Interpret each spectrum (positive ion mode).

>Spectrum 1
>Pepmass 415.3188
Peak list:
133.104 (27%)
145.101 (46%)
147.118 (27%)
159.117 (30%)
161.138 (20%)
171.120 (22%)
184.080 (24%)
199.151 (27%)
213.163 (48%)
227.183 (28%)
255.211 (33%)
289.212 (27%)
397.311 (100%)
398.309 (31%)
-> Composition C27H43O3+; not identified further. This scan alone may not settle the call. RT = 5.8 min

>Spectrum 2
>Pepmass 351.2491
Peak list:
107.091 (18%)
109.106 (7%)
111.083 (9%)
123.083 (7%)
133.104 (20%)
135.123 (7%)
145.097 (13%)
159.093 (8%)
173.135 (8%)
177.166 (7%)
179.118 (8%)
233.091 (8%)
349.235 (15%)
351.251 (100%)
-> Tentative composition C21H35O4+. Another ion of the same compound would help confirm this. RT = 6.3 min

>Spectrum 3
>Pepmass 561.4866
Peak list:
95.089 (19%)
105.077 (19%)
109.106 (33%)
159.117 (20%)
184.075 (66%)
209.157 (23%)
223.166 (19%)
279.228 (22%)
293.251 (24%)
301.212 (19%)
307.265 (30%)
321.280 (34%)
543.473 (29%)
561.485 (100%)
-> Losses from the precursor: H2O to 543.473. Small ions: 159.117 C12H15+. RT = 6.3 min

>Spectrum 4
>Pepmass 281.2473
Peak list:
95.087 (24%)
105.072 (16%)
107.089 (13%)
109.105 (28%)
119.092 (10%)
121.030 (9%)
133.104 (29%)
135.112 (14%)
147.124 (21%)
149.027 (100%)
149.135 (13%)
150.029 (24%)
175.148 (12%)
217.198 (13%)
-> Tentative composition C18H33O2+. Much of the strong signal is not assigned to this ion. RT = 6.7 min

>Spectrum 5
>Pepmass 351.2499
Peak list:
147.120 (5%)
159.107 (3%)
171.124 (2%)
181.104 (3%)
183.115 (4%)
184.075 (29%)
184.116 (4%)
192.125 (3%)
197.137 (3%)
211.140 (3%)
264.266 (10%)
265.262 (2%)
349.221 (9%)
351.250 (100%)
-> Unknown. RT = 6.8 min

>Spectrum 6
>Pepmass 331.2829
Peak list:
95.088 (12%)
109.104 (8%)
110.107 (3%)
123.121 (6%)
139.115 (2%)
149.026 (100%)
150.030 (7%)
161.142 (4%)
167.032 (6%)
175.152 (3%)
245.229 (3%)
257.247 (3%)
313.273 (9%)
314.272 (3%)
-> Tentative composition C19H39O4+. Much of the strong signal is not assigned to this ion. RT = 7.0 min

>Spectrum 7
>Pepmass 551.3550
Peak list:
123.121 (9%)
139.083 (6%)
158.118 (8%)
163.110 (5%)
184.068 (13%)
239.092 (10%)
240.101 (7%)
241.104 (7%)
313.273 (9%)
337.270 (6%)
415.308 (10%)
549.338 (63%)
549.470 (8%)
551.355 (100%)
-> Small ions: 158.118 C8H16NO2+. RT = 7.4 min

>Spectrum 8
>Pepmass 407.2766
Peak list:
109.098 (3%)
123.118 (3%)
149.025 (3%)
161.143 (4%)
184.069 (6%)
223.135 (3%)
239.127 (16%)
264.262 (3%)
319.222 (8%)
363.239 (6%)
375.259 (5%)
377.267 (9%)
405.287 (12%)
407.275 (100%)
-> Losses from the precursor: CH2O to 377.267. Small ions: 123.118 C9H15+. RT = 7.5 min

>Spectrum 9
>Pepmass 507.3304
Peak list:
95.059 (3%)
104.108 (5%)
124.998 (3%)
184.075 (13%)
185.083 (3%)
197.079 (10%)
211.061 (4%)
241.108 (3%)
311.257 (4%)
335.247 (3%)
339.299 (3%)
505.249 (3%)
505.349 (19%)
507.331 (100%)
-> Small ions: 104.108 C5H14NO+. Often a marker: 104.108 (choline); isomers are possible. RT = 7.6 min

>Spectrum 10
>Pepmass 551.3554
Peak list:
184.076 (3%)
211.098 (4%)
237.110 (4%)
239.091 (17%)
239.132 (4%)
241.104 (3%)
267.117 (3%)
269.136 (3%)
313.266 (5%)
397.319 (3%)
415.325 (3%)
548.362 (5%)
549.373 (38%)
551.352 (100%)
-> Tentative composition C29H52NaO8+. Another ion of the same compound would help confirm this. RT = 7.7 min

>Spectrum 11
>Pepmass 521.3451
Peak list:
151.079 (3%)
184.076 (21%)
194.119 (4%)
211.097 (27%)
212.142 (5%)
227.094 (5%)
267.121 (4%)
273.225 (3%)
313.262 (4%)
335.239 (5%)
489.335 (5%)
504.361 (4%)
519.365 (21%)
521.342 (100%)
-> No annotation. RT = 7.8 min

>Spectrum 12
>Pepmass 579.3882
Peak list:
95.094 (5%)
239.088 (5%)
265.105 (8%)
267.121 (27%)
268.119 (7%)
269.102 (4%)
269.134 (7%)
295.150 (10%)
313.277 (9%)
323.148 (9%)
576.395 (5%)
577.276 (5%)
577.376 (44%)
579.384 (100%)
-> Tentative composition C33H55O8+. Another ion of the same compound would help confirm this. RT = 7.9 min

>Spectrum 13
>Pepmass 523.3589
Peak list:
184.070 (3%)
197.081 (1%) C10H13O4+
211.096 (16%)
212.100 (2%)
231.099 (2%)
239.126 (1%)
245.140 (1%) C12H21O5+
267.123 (4%) C14H19O5+
313.271 (5%) C19H37O3+
314.286 (2%)
520.366 (2%)
521.343 (6%)
521.381 (10%)
523.359 (100%) precursor
-> Tentative composition C28H52NaO7+. RT = 8.1 min

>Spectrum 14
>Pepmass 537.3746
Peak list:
125.103 (1%)
197.084 (2%)
225.110 (29%)
226.089 (2%)
226.115 (4%)
227.122 (1%)
239.237 (1%)
281.134 (6%)
313.226 (1%)
313.271 (12%) C19H37O3+
314.272 (1%)
335.256 (1%)
535.361 (6%)
537.376 (100%) precursor
-> Tentative composition C29H54NaO7+. RT = 8.2 min

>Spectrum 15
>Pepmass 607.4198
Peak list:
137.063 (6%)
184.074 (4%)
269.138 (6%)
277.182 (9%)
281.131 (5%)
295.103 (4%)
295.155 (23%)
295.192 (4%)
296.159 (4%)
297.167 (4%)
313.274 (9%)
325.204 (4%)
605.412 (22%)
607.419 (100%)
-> Tentative composition C35H59O8+. This scan alone may not settle the call. RT = 8.3 min

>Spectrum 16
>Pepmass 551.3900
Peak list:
101.061 (2%) C5H9O2+
197.083 (2%)
225.108 (3%) C10H18NaO4+
239.127 (16%) C13H19O4+
240.131 (2%)
281.134 (2%)
281.218 (2%)
295.144 (3%)
313.273 (7%) C19H37O3+
314.275 (2%)
415.318 (4%)
549.306 (3%)
549.376 (8%)
551.391 (100%) precursor
-> Tentative composition C30H56NaO7+. Another ion of the same compound would help confirm this. RT = 8.4 min

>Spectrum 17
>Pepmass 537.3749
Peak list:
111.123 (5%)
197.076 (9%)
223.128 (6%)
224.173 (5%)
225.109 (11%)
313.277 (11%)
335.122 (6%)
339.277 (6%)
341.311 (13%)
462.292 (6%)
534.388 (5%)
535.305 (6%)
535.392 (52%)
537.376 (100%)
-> Composition C29H54NaO7+; not identified further. This scan alone may not settle the call. RT = 8.4 min

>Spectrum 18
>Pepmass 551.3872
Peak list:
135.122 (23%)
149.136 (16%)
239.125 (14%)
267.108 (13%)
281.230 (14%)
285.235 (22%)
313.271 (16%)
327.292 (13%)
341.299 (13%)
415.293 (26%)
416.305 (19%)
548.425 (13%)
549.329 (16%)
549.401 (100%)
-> Tentative composition C30H56NaO7+. Another ion of the same compound would help confirm this. RT = 8.5 min

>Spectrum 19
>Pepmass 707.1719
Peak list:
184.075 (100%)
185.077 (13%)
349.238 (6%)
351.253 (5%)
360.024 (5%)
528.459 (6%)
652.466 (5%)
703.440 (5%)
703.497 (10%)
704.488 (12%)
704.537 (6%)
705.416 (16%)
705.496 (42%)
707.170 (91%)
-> Reads as siloxane background ion. This scan alone may not settle the call. RT = 8.5 min

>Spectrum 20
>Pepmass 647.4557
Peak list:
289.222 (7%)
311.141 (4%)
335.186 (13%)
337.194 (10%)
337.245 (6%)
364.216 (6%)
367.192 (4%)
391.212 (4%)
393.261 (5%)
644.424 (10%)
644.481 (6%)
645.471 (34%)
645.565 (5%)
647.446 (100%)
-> No confident match or formula. RT = 8.6 min

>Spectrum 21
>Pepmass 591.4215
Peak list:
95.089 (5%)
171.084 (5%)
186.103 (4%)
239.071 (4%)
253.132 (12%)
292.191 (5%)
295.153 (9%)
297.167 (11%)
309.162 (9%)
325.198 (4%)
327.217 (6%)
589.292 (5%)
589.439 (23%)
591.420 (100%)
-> Tentative composition C33H60NaO7+. Another ion of the same compound would help confirm this. RT = 8.6 min

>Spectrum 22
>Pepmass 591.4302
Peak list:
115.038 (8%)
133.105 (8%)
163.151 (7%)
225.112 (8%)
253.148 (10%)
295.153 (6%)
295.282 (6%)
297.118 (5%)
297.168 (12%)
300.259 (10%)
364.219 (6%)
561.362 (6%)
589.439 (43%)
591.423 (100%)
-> No confident match or formula. RT = 8.6 min

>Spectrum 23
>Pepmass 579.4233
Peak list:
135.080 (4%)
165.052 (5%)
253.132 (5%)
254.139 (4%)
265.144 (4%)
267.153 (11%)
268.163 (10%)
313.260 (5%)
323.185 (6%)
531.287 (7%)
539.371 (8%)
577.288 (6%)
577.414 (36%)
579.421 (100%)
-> No annotation. RT = 8.7 min

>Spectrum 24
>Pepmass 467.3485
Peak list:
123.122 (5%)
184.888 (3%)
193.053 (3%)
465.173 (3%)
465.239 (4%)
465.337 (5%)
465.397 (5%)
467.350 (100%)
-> Tentative composition C26H47N2O5+. Another ion of the same compound would help confirm this. RT = 8.7 min

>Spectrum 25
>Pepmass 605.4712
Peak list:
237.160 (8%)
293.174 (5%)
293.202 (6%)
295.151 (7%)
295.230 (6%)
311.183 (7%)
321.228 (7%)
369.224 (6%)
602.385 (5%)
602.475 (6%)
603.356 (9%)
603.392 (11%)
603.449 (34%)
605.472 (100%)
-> Tentative composition C35H66NaO6+. This scan alone may not settle the call. RT = 8.8 min

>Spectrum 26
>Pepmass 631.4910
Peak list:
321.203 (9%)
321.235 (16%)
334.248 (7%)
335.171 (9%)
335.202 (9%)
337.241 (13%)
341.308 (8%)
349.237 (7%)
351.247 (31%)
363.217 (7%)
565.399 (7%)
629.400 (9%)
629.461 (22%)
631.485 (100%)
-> Tentative composition C37H68NaO6+. This scan alone may not settle the call. RT = 8.8 min

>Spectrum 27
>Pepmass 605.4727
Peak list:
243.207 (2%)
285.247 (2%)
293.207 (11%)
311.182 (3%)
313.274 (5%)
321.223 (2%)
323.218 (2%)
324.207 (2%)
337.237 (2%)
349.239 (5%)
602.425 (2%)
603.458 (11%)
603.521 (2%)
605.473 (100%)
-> Tentative composition C37H65O6+. This scan alone may not settle the call. RT = 8.8 min

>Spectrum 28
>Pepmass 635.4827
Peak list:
313.272 (3%) C19H37O3+
323.167 (4%)
323.219 (20%) C19H31O4+
324.220 (3%)
339.245 (3%)
351.249 (5%) C21H35O4+
379.244 (5%) C22H35O5+
455.359 (3%)
487.379 (9%) C31H51O4+
488.362 (3%)
632.492 (12%)
633.385 (3%)
633.471 (10%)
635.483 (100%) precursor
-> Likely formula C38H66O7 ([M+H]+, ion C38H67O7+). Another ion of the same compound would help confirm this. RT = 8.9 min

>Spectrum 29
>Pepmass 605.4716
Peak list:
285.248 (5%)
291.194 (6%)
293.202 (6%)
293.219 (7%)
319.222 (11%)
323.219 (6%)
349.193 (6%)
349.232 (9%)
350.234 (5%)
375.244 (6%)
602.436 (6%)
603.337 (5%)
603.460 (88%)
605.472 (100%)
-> Tentative composition C35H66NaO6+. This scan alone may not settle the call. RT = 8.9 min

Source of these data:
Source given for the study: animalia
Instrument: maXis
Preparation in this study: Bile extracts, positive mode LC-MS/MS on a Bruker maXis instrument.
Material: bile
Method: positive mode LC-MS/MS, maXis
Title: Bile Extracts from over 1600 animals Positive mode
Tags: Bile Acids, Animals, Bile Salts
MassIVE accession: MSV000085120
